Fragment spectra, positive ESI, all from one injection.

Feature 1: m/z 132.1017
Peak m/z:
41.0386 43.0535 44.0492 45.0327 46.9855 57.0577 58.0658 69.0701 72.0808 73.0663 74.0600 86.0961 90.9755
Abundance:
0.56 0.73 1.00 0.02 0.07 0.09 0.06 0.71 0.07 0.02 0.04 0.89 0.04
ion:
[C3H5+ loss of C3H9NO2] [C3H7+ loss of C3H7NO2] [C2H6N+ loss of C4H8O2] - - - [C3H8N+ loss of C3H6O2] [C5H9+ loss of CH5NO2] [C4H10N+ loss of C2H4O2] - - [C5H12N+ loss of CH2O2] -
Interpretation: Tentatively Leucine, CC(C)CC(N)C(=O)O or a related isomer (C6H13NO2, [M+H]+). Likely class: Carboxylic acids and derivatives. (p = 0.53). It comes off at 1.1 min.
Possible structures for C6H13NO2 [M+H]+ (probability): Leucine, CC(C)CC(N)C(=O)O 0.53 | Isoleucine, CCC(C)C(N)C(=O)O 0.10 | none of these 0.37

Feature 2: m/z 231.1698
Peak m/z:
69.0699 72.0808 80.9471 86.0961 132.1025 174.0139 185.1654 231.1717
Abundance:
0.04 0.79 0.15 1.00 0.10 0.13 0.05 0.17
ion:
[C5H9+ loss of C6H14N2O3] [C4H10N+ loss of C7H13NO3] - [C5H12N+ loss of C6H11NO3] [C6H14NO2+ loss of C5H9NO] - [C10H21N2O+ loss of CH2O2] [C11H23N2O3+ (precursor)]
Interpretation: Tentatively ValylIsoleucine, CCC(C)C(NC(=O)C(N)C(C)C)C(=O)O or a related isomer (C11H22N2O3, [M+H]+). Likely class: Carboxylic acids and derivatives. (p = 0.54). It comes off at 1.1 min.

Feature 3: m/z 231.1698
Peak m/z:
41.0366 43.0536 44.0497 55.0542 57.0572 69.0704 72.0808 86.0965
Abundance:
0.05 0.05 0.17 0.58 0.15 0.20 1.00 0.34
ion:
- [C3H7+ loss of C8H16N2O3] [C2H6N+ loss of C9H17NO3] [C4H7+ loss of C7H16N2O3] - [C5H9+ loss of C6H14N2O3] [C4H10N+ loss of C7H13NO3] [C5H12N+ loss of C6H11NO3]
Interpretation: Tentatively Valylleucine, CC(C)CC(NC(=O)C(N)C(C)C)C(=O)O or a related isomer (C11H22N2O3, [M+H]+). (p = 0.59). It comes off at 1.1 min.
Possible structures for C11H22N2O3 [M+H]+ (probability): Valylleucine, CC(C)CC(NC(=O)C(N)C(C)C)C(=O)O 0.59 | ValylIsoleucine, CCC(C)C(NC(=O)C(N)C(C)C)C(=O)O 0.04 | none of these 0.37

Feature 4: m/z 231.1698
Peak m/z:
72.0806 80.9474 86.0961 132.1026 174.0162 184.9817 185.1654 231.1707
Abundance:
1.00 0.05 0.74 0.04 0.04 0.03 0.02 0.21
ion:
[C4H10N+ loss of C7H13NO3] - [C5H12N+ loss of C6H11NO3] - - - - [C11H23N2O3+ (precursor)]
Interpretation: Tentatively ValylIsoleucine, CCC(C)C(NC(=O)C(N)C(C)C)C(=O)O or a related isomer (C11H22N2O3, [M+H]+). Likely class: Carboxylic acids and derivatives. (p = 0.55). It comes off at 1.1 min.

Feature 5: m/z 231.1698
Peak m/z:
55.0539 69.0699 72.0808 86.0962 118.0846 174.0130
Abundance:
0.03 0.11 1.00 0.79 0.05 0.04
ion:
- [C5H9+ loss of C6H14N2O3] [C4H10N+ loss of C7H13NO3] [C5H12N+ loss of C6H11NO3] - -
Interpretation: Tentatively ValylIsoleucine, CCC(C)C(NC(=O)C(N)C(C)C)C(=O)O or a related isomer (C11H22N2O3, [M+H]+). Likely class: Carboxylic acids and derivatives. (p = 0.55). It comes off at 1.1 min.

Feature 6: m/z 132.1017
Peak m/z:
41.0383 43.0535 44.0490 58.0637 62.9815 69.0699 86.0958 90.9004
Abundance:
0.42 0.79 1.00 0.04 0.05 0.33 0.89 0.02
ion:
[C3H5+ loss of C3H9NO2] [C3H7+ loss of C3H7NO2] [C2H6N+ loss of C4H8O2] - - [C5H9+ loss of CH5NO2] [C5H12N+ loss of CH2O2] -
Interpretation: Tentatively Isoleucine, CCC(C)C(N)C(=O)O or a related isomer (C6H13NO2, [M+H]+). Likely class: Carboxylic acids and derivatives. (p = 0.66). It comes off at 1.1 min.
Possible structures for C6H13NO2 [M+H]+ (probability): Isoleucine, CCC(C)C(N)C(=O)O 0.66 | Leucine, CC(C)CC(N)C(=O)O 0.16 | none of these 0.18

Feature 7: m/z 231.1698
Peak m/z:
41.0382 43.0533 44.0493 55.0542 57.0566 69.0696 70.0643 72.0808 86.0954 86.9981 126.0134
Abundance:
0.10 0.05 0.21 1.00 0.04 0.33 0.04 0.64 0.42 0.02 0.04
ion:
[C3H5+ loss of C8H18N2O3] [C3H7+ loss of C8H16N2O3] [C2H6N+ loss of C9H17NO3] [C4H7+ loss of C7H16N2O3] - [C5H9+ loss of C6H14N2O3] [C4H8N+ loss of C7H15NO3] [C4H10N+ loss of C7H13NO3] [C5H12N+ loss of C6H11NO3] - -
Interpretation: Tentatively Valylleucine, CC(C)CC(NC(=O)C(N)C(C)C)C(=O)O or a related isomer (C11H22N2O3, [M+H]+). Likely class: Carboxylic acids and derivatives. (p = 0.57). It comes off at 1.2 min.
Possible structures for C11H22N2O3 [M+H]+ (probability): Valylleucine, CC(C)CC(NC(=O)C(N)C(C)C)C(=O)O 0.57 | ValylIsoleucine, CCC(C)C(NC(=O)C(N)C(C)C)C(=O)O 0.04 | none of these 0.39

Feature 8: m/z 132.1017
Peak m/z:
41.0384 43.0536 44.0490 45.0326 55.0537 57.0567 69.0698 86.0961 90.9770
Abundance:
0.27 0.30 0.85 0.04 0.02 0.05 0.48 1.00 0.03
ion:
[C3H5+ loss of C3H9NO2] [C3H7+ loss of C3H7NO2] [C2H6N+ loss of C4H8O2] - - - [C5H9+ loss of CH5NO2] [C5H12N+ loss of CH2O2] -
Interpretation: Tentatively Isoleucine, CCC(C)C(N)C(=O)O or a related isomer (C6H13NO2, [M+H]+). Likely class: Carboxylic acids and derivatives. (p = 0.66). It comes off at 1.2 min.
Possible structures for C6H13NO2 [M+H]+ (probability): Isoleucine, CCC(C)C(N)C(=O)O 0.66 | Leucine, CC(C)CC(N)C(=O)O 0.16 | none of these 0.18

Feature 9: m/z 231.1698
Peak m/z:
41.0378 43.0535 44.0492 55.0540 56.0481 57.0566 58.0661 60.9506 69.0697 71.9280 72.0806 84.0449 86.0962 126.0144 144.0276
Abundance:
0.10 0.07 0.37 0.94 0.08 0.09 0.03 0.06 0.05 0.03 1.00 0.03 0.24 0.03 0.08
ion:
[C3H5+ loss of C8H18N2O3] [C3H7+ loss of C8H16N2O3] [C2H6N+ loss of C9H17NO3] [C4H7+ loss of C7H16N2O3] - - - - [C5H9+ loss of C6H14N2O3] - [C4H10N+ loss of C7H13NO3] - [C5H12N+ loss of C6H11NO3] - -
Interpretation: Tentatively Valylleucine, CC(C)CC(NC(=O)C(N)C(C)C)C(=O)O or a related isomer (C11H22N2O3, [M+H]+). Likely class: Carboxylic acids and derivatives. (p = 0.58). It comes off at 1.2 min.
Possible structures for C11H22N2O3 [M+H]+ (probability): Valylleucine, CC(C)CC(NC(=O)C(N)C(C)C)C(=O)O 0.58 | ValylIsoleucine, CCC(C)C(NC(=O)C(N)C(C)C)C(=O)O 0.04 | none of these 0.38

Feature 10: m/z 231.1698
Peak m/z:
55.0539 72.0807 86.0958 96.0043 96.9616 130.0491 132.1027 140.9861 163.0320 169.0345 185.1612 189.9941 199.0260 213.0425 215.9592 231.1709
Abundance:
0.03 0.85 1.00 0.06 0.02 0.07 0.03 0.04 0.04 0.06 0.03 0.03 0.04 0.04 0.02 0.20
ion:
- [C4H10N+ loss of C7H13NO3] [C5H12N+ loss of C6H11NO3] - - [C5H8NO3+ loss of C6H15N] - - - - - - - - - [C11H23N2O3+ (precursor)]
Interpretation: Tentatively ValylIsoleucine, CCC(C)C(NC(=O)C(N)C(C)C)C(=O)O or a related isomer (C11H22N2O3, [M+H]+). Likely class: Carboxylic acids and derivatives. (p = 0.54). It comes off at 1.2 min.

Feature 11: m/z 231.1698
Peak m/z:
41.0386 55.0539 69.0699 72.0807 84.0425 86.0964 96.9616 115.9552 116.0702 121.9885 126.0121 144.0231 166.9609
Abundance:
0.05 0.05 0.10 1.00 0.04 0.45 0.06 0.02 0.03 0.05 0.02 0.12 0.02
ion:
[C3H5+ loss of C8H18N2O3] [C4H7+ loss of C7H16N2O3] [C5H9+ loss of C6H14N2O3] [C4H10N+ loss of C7H13NO3] - [C5H12N+ loss of C6H11NO3] - - - - - - -
Interpretation: Tentatively ValylIsoleucine, CCC(C)C(NC(=O)C(N)C(C)C)C(=O)O or a related isomer (C11H22N2O3, [M+H]+). (p = 0.53). It comes off at 1.2 min.

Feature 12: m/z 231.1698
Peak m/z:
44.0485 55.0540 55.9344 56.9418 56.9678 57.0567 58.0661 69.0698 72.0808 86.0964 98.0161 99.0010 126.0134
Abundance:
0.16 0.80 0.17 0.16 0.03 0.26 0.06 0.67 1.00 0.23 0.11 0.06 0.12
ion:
[C2H6N+ loss of C9H17NO3] [C4H7+ loss of C7H16N2O3] - - - - [C3H8N+ loss of C8H15NO3] [C5H9+ loss of C6H14N2O3] [C4H10N+ loss of C7H13NO3] [C5H12N+ loss of C6H11NO3] - - -
Interpretation: Tentatively Valylleucine, CC(C)CC(NC(=O)C(N)C(C)C)C(=O)O or a related isomer (C11H22N2O3, [M+H]+). Likely class: Carboxylic acids and derivatives. (p = 0.57). It comes off at 1.2 min.
Possible structures for C11H22N2O3 [M+H]+ (probability): Valylleucine, CC(C)CC(NC(=O)C(N)C(C)C)C(=O)O 0.57 | ValylIsoleucine, CCC(C)C(NC(=O)C(N)C(C)C)C(=O)O 0.04 | none of these 0.39

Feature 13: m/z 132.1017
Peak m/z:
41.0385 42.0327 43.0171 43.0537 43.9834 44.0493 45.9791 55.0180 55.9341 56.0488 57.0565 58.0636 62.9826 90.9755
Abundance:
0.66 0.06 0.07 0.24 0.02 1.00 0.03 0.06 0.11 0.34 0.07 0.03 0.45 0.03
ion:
[C3H5+ loss of C3H9NO2] [C2H4N+ loss of C4H10O2] [C2H3O+ loss of C4H11NO] [C3H7+ loss of C3H7NO2] - [C2H6N+ loss of C4H8O2] - [C3H3O+ loss of C3H11NO] - [C3H6N+ loss of C3H8O2] - - - -
Interpretation: Tentatively Leucine, CC(C)CC(N)C(=O)O or a related isomer (C6H13NO2, [M+H]+). Likely class: Carboxylic acids and derivatives. (p = 0.64). It comes off at 1.3 min.
Possible structures for C6H13NO2 [M+H]+ (probability): Leucine, CC(C)CC(N)C(=O)O 0.64 | Isoleucine, CCC(C)C(N)C(=O)O 0.05 | none of these 0.31

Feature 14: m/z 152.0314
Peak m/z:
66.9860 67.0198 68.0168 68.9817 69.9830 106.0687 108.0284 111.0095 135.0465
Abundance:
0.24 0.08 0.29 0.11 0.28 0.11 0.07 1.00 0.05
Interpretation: Best ion formula, uncertain: C5H7NNaO3+. Another ion of the same compound would help confirm this. Much of the strong signal is not assigned to this ion. It comes off at 1.3 min.

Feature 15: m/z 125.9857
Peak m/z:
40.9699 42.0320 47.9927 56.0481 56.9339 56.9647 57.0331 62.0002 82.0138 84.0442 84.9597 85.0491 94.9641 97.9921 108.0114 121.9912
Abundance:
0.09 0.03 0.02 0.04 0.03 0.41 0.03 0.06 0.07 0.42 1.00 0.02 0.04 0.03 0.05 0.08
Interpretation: Likely inorganic or metal-containing ion. (p = 0.80). It comes off at 1.3 min.

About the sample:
Acquired on: 6540 Q-TOF LC/MS
Study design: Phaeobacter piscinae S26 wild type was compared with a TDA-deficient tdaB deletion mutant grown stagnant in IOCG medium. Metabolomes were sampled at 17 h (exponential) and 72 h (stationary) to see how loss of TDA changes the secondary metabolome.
Run type: blank
Study: Phaeobacter and mutant time series 17 and 72 hours
Accession: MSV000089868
